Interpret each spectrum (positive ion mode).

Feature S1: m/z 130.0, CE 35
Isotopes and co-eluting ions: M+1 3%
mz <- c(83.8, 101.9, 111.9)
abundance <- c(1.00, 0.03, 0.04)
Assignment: Best ion formula, uncertain: C5H8NO3+. The call may need more than this one scan. tR 2267 s.

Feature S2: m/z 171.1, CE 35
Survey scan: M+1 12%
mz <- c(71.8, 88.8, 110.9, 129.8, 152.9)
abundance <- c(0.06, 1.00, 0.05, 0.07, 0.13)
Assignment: Best ion formula, uncertain: C9H19N2O+. The call may need more than this one scan. tR 2269 s.

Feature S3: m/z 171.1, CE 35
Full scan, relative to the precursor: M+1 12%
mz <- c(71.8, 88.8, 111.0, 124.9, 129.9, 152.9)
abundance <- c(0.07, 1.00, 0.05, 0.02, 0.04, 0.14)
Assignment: Best ion formula, uncertain: C9H19N2O+. The call may need more than this one scan. tR 2267 s.

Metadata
Species named by the depositors: Solanum lycopersicum
Instrument: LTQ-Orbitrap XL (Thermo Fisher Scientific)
This injection: isolate: KTP001; tissue: fruit; dev stage: stage 3 fruit
Dataset: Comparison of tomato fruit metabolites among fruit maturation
